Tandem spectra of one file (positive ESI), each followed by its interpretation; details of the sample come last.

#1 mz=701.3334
Strong [20-100%]: [614.265,701.332 [C40H46N4NaO6+ (precursor)]]
Weak [0-20%]: [458.204 [C25H29N3NaO4+],527.201 [C28H30N3NaO6+•],537.224,542.224 [C29H33N3NaO6+],543.230,601.252,609.232,613.247,615.269,616.265,642.285 [C39H41NNaO6+],643.280,656.303,657.305,669.251,683.263]
Likely formula C40H46N4O6 ([M+Na]+, ion C40H46N4NaO6+). This ion alone may not settle the call. Elutes at 6.5 min.

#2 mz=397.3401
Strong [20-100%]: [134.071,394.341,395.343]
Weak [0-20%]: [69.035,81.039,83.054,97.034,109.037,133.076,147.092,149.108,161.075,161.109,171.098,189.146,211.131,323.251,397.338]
Low-mass fragments fit 147.092 C9H11N2+, 134.071 C7H8N3+, 133.076 C8H9N2+. Elutes at 6.9 min.

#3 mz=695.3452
Strong [20-100%]: [309.157 [C14H21N4O4+],311.285,503.241,549.281 [C31H39N3O6+•],559.268,560.270,563.300,593.277 [C35H37N4O5+],607.292 [C36H39N4O5+],608.296,633.309,634.311,649.301 [C38H41N4O6+],650.307,693.366,695.348 [C40H47N4O7+ (precursor)]]
Weak [0-20%]: [573.287,594.277 [C39H36N3O3+]]
Likely formula C40H46N4O7 ([M+H]+, ion C40H47N4O7+). This scan alone may not settle the call. Elutes at 6.5 min.
Chance of each structure for C40H46N4O7 [M+H]+: C=Cc1c(C)c2cc3nc(c4c5[nH]c(cc6nc(cc1[nH]2)C(C)=C6CC)c(C)c5C(=O)OC4(OCC)C(=O)OC)C(CCC(=O)OCCC)C3C (in silico): 0.11 | none of these: 0.89

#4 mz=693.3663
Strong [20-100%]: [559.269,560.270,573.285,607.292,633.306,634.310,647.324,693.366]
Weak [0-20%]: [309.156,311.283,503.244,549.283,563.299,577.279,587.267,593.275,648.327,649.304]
Mass differences fit C2H6O to 647.324. Formula candidates: C41H49N4O6+ (87% of fragment height). Elutes at 6.6 min.

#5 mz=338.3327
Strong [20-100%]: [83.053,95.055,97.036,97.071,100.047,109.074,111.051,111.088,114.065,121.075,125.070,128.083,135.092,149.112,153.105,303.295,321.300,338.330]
Mass differences fit H2O + NH3 to 303.295. Low-mass fragments fit 135.092 C8H11N2+. Elutes at 6.5 min.

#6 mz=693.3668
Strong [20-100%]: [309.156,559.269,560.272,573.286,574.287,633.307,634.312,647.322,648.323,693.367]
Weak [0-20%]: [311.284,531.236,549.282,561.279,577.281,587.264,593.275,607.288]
Mass differences fit C2H6O to 647.322. Elutes at 6.6 min.

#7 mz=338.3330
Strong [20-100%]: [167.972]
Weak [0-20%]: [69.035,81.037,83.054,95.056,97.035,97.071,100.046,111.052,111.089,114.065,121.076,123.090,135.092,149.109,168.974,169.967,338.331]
Low-mass fragments fit 135.092 C8H11N2+, 121.076 C7H9N2+. Elutes at 6.6 min.

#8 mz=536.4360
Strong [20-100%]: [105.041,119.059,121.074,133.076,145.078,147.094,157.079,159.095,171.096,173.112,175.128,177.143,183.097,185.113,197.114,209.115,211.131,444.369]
Low-mass fragments fit 133.076 C8H9N2+. Elutes at 6.5 min.

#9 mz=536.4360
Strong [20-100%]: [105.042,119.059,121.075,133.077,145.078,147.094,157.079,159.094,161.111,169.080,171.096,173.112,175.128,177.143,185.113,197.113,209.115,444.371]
Low-mass fragments fit 133.077 C8H9N2+. Elutes at 6.5 min.

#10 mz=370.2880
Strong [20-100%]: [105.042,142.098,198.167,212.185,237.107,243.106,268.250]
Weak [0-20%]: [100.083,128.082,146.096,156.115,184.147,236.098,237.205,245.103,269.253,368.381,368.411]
Low-mass fragments fit 146.096 C10H12N+, 128.082 C5H10N3O+. Elutes at 6.9 min.

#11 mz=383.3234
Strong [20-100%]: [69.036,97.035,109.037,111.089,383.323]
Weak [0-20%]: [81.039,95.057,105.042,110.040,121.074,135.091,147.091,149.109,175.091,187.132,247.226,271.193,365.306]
Low-mass fragments fit 135.091 C8H11N2+. Elutes at 6.8 min.

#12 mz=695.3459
Strong [20-100%]: [549.286 [C34H37N4O3+],593.276 [C35H37N4O5+],594.279,649.304,695.346 [C40H47N4O7+ (precursor)]]
Weak [0-20%]: [311.284,503.241,504.245,550.290,559.271,563.301 [C35H39N4O3+],575.263,595.282,607.292 [C36H39N4O5+],622.314,633.306 [C38H41N4O5+],650.306,693.366]
Likely formula C40H46N4O7 ([M+H]+, ion C40H47N4O7+). This scan alone may not settle the call. Elutes at 6.5 min.
Chance of each structure for C40H46N4O7 [M+H]+: C=Cc1c(C)c2cc3nc(c4c5[nH]c(cc6nc(cc1[nH]2)C(C)=C6CC)c(C)c5C(=O)OC4(OCC)C(=O)OC)C(CCC(=O)OCCC)C3C (in silico): 0.11 | none of these: 0.89

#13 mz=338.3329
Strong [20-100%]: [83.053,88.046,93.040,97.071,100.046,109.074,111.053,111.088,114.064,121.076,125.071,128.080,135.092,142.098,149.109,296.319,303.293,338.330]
Low-mass fragments fit 135.092 C8H11N2+, 121.076 C7H9N2+. Elutes at 6.5 min.

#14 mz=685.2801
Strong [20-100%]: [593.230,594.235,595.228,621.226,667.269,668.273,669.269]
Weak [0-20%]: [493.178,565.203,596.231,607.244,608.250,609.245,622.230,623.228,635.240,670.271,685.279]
Mass differences fit H2O to 667.269. Elutes at 6.7 min.

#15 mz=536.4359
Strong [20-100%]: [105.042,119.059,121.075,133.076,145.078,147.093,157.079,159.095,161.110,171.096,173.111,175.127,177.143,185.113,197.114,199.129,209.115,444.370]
Low-mass fragments fit 133.076 C8H9N2+. Elutes at 6.6 min.

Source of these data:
Organism: Moorena bouillonii
Instrument: impact HD
Shrimp association: shrimp
Latitude and longitude as deposited: 10.55 N, 72.62 E
Material: cyanobacterial biomass
Extract: dichloromethane-methanol (2:1)
Setting: Lakshadweep Islands
Data set: Moorena bouillonii extracts
Keywords: Cyanobacterium, Moorena bouillonii
Repository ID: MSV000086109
